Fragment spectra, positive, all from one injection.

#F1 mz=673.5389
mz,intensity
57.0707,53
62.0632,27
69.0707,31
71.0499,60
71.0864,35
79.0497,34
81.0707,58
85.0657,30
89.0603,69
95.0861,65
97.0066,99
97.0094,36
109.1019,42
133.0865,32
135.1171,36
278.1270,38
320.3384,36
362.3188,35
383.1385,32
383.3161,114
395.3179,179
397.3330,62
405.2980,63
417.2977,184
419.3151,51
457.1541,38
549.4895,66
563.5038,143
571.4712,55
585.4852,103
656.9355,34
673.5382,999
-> Ion formula probably C40H74NaO6+. Elutes at 14.6 min. Energy setting: 27.5.
Fragment ions: 57.0707: C4H9+; 69.0707: C5H9+; 71.0499: C4H7O+; 71.0864: C5H11+; 81.0707: C6H9+; 85.0657: C5H9O+; 95.0861: C7H11+; 109.1019: C8H13+; 135.1171: C10H15+; 362.3188: C24H42O2+•; 395.3179: C24H43O4+; 397.3330: C24H45O4+; 405.2980: C23H42NaO4+; 417.2977: C24H42NaO4+; 419.3151: C24H44NaO4+; 571.4712: C35H64NaO4+ (C5H10O2 lost); 673.5382: precursor

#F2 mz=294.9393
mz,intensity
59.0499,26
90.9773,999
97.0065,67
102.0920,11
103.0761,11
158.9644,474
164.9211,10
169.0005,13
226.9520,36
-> Likely inorganic or metal-containing ion. (p = 0.80). Elutes at 14.6 min. Energy setting: 27.5.

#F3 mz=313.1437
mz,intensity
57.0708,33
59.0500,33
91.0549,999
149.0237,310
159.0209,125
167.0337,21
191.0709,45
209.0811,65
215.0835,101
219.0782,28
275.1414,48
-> [M+H]+ of C19H20O4; probably Benzyl butyl phthalate, CCCCOC(=O)c1ccccc1C(=O)OCc1ccccc1 or a near isomer. (p = 0.83). Elutes at 14.6 min. Energy setting: 27.5.
Possible structures for C19H20O4 [M+H]+ (probability): Benzyl butyl phthalate, CCCCOC(=O)c1ccccc1C(=O)OCc1ccccc1, p=0.83; not listed, p=0.17
Fragment ions: 91.0549: C7H7+; 149.0237: C8H5O3+ (C11H16O lost); 191.0709: C11H11O3+ (C8H10O lost); 209.0811: C11H13O4+ (C8H8 lost)

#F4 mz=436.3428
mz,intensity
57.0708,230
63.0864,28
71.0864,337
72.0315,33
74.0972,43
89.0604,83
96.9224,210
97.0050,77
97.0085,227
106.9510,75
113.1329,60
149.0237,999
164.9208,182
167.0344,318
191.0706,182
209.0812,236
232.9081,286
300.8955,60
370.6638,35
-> [M+NH4]+ of C26H42O4; a weak lead is Diisononyl phthalate, CC(C)CCCCCCOC(=O)c1ccccc1C(=O)OCCCCCCC(C)C or something close to it. (p = 0.67). Elutes at 14.6 min. Energy setting: 27.5.
Possible structures for C26H42O4 [M+NH4]+ (probability): Diisononyl phthalate, CC(C)CCCCCCOC(=O)c1ccccc1C(=O)OCCCCCCC(C)C, p=0.27; 3-O-pentadecyl 1-O-propyl benzene-1,3-dicarboxylate, CCCCCCCCCCCCCCCOC(=O)c1cccc(C(=O)OCCC)c1, p=0.03; Dinonyl phthalate, CCCCCCCCCOC(=O)c1ccccc1C(=O)OCCCCCCCCC, p=0.03; Octyl decyl phthalate, CCCCCCCCCCOC(=O)c1ccccc1C(=O)OCCCCCCCC, p=0.03; not listed, p=0.64
Fragment ions: 57.0708: C4H9+; 71.0864: C5H11+; 113.1329: C8H17+; 149.0237: C8H5O3+; 167.0344: C8H7O4+; 191.0706: C11H11O3+; 209.0812: C11H13O4+

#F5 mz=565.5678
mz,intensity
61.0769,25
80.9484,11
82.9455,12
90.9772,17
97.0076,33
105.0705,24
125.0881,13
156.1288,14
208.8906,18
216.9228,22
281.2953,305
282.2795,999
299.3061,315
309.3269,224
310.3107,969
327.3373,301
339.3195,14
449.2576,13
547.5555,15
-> [M+H]+ of C36H72N2O2; probably N-[2-(hexadecanoylamino)ethyl]octadecanamide, CCCCCCCCCCCCCCCCCC(=O)NCCNC(=O)CCCCCCCCCCCCCCC or a near isomer. (p = 0.73). Elutes at 14.6 min. Energy setting: 27.5.
Possible structures for C36H72N2O2 [M+H]+ (probability): N-[2-(hexadecanoylamino)ethyl]octadecanamide, CCCCCCCCCCCCCCCCCC(=O)NCCNC(=O)CCCCCCCCCCCCCCC, p=0.73; not listed, p=0.27
Fragment ions: 281.2953: C18H37N2+; 282.2795: C18H36NO+; 299.3061: C18H39N2O+; 309.3269: C20H41N2+; 310.3107: C20H40NO+; 327.3373: C20H43N2O+

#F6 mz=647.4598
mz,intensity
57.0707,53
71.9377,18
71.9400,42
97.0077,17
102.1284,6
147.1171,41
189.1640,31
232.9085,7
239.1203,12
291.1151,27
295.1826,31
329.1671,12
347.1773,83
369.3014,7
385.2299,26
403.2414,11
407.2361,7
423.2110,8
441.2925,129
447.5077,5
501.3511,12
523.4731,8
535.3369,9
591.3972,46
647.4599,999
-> [M+H]+ of C42H63O3P; best candidate, uncertain: Irgafos 168, CC(C)(C)c1ccc(OP(Oc2ccc(C(C)(C)C)cc2C(C)(C)C)Oc2ccc(C(C)(C)C)cc2C(C)(C)C)c(C(C)(C)C)c1. (p = 0.61). Elutes at 14.6 min. Energy setting: 27.5.
Possible structures for C42H63O3P [M+H]+ (probability): Irgafos 168, CC(C)(C)c1ccc(OP(Oc2ccc(C(C)(C)C)cc2C(C)(C)C)Oc2ccc(C(C)(C)C)cc2C(C)(C)C)c(C(C)(C)C)c1, p=0.61; tris(3,5-ditert-butylphenyl) phosphite, CC(C)(C)c1cc(OP(Oc2cc(C(C)(C)C)cc(C(C)(C)C)c2)Oc2cc(C(C)(C)C)cc(C(C)(C)C)c2)cc(C(C)(C)C)c1, p=0.07; not listed, p=0.32
Fragment ions: 57.0707: C4H9+; 147.1171: C11H15+; 189.1640: C14H21+; 291.1151: C16H20O3P+; 347.1773: C20H28O3P+; 403.2414: C24H36O3P+; 423.2110: C26H32O3P+; 501.3511: C31H50O3P+ (C11H14 lost); 535.3369: C34H48O3P+ (C8H16 lost); 591.3972: C38H56O3P+ (C4H8 lost); 647.4599: precursor

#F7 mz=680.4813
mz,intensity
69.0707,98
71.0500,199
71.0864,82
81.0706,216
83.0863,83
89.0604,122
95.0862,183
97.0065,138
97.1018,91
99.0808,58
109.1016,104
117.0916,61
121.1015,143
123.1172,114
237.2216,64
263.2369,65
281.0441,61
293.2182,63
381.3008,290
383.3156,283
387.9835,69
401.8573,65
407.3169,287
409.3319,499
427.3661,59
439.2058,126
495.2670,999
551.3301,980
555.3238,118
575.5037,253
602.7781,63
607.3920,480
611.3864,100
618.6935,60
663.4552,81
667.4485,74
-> [M+NH4]+ of C42H63O4P; a weak lead is Tris(2,4-di-tert-butylphenyl)phosphate, CC(C)(C)c1ccc(OP(=O)(Oc2ccc(C(C)(C)C)cc2C(C)(C)C)Oc2ccc(C(C)(C)C)cc2C(C)(C)C)c(C(C)(C)C)c1 or something close to it. (p = 0.54). Elutes at 14.6 min. Energy setting: 27.5.
Possible structures for C42H63O4P [M+NH4]+ (probability): Tris(2,4-di-tert-butylphenyl)phosphate, CC(C)(C)c1ccc(OP(=O)(Oc2ccc(C(C)(C)C)cc2C(C)(C)C)Oc2ccc(C(C)(C)C)cc2C(C)(C)C)c(C(C)(C)C)c1, p=0.23; tris(3,5-ditert-butylphenyl) phosphate, CC(C)(C)c1cc(OP(=O)(Oc2cc(C(C)(C)C)cc(C(C)(C)C)c2)Oc2cc(C(C)(C)C)cc(C(C)(C)C)c2)cc(C(C)(C)C)c1, p=0.06; not listed, p=0.71
Fragment ions: 69.0707: C5H9+; 71.0500: C4H7O+; 71.0864: C5H11+; 81.0706: C6H9+; 83.0863: C6H11+; 95.0862: C7H11+; 97.1018: C7H13+; 99.0808: C6H11O+; 109.1016: C8H13+; 121.1015: C9H13+; 123.1172: C9H15+; 237.2216: C16H29O+; 439.2058: C26H32O4P+; 495.2670: C30H40O4P+ (C12H27N lost); 551.3301: C34H48O4P+ (C8H19N lost); 607.3920: C38H56O4P+ (C4H11N lost); 663.4552: C42H64O4P+ (NH3 lost)

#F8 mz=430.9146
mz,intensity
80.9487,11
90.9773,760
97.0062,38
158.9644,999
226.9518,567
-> Probably not a sample metabolite as such: salt cluster ion, C6H6O12Na7+. (p = 0.84). Elutes at 14.6 min. Energy setting: 27.5.

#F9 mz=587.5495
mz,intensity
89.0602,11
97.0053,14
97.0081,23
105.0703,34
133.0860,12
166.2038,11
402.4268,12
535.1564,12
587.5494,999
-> [M+Na]+ of C36H72N2O2; a weak lead is N-[2-(hexadecanoylamino)ethyl]octadecanamide, CCCCCCCCCCCCCCCCCC(=O)NCCNC(=O)CCCCCCCCCCCCCCC or something close to it. Another ion of the same compound would help confirm this. (p = 0.69). Elutes at 14.6 min. Energy setting: 27.5.
Fragment ions: 105.0703: C8H9+; 587.5494: precursor

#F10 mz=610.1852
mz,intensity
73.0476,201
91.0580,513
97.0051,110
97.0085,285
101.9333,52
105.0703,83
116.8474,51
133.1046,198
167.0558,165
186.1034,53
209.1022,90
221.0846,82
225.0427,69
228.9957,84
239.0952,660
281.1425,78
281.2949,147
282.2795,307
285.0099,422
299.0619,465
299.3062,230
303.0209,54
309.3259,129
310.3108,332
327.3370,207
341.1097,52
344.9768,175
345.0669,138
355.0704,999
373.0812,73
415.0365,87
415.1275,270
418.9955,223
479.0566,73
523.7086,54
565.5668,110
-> Likely siloxane background ion. (p = 0.95). Elutes at 14.6 min. Energy setting: 27.5.

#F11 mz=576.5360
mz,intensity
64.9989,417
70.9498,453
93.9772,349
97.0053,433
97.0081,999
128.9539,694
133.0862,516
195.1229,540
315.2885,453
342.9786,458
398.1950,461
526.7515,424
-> Composition C37H70NO3+; not identified further. This scan alone may not settle the call. Much of the strong signal is not assigned to this ion. Elutes at 14.6 min. Energy setting: 27.5.

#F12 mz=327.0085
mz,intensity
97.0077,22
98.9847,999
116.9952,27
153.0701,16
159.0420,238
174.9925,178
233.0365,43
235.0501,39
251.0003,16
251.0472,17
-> Ion formula probably C9H19Cl3O4P+. Elutes at 14.6 min. Energy setting: 27.5.

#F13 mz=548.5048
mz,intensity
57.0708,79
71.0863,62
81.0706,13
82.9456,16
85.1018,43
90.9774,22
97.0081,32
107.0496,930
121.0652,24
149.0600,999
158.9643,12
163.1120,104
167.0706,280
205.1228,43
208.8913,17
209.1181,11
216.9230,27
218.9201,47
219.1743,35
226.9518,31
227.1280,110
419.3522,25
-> [M+NH4]+ of C35H62O3; probably Irganox 1076, CCCCCCCCCCCCCCCCCCOC(=O)CCc1cc(C(C)(C)C)c(O)c(C(C)(C)C)c1 or a near isomer. (p = 0.83). Elutes at 14.6 min. Energy setting: 27.5.
Possible structures for C35H62O3 [M+NH4]+ (probability): Irganox 1076, CCCCCCCCCCCCCCCCCCOC(=O)CCc1cc(C(C)(C)C)c(O)c(C(C)(C)C)c1, p=0.83; not listed, p=0.17
Fragment ions: 57.0708: C4H9+; 71.0863: C5H11+; 85.1018: C6H13+; 107.0496: C7H7O+; 149.0600: C9H9O2+; 163.1120: C11H15O+; 167.0706: C9H11O3+; 205.1228: C13H17O2+

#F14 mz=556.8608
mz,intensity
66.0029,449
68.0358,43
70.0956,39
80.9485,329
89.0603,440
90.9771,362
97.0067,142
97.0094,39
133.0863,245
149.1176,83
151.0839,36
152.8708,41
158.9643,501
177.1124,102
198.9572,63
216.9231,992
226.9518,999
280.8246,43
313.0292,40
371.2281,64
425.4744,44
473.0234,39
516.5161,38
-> Likely inorganic or metal-containing ion. (p = 0.80). Elutes at 14.6 min. Energy setting: 27.5.

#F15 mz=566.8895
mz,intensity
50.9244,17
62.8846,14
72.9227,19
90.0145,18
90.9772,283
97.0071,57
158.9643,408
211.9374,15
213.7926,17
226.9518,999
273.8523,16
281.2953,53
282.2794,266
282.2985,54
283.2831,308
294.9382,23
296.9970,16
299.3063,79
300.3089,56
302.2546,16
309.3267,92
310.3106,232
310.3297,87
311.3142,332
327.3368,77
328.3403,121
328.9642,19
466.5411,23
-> Probably not a sample metabolite as such: salt cluster ion, C8O8F12Na5+. (p = 0.82). Elutes at 14.5 min. Energy setting: 27.5.

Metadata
Sample origin: Homo sapiens
MS platform: Thermo Q Exactive Orbitrap
Preparation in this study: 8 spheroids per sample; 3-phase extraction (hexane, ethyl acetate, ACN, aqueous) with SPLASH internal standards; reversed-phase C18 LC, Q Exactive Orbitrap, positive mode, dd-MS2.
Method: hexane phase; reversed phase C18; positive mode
Material: Adipocyte spheroids
Extract: hexane phase
Strain: TERT-hWA
Time: day 19
Treatment: adipogenic differentiation cocktail
Data set: Time-resolved lipidomics analysis of TERT-hWA adipocytes upon differentiation
Repository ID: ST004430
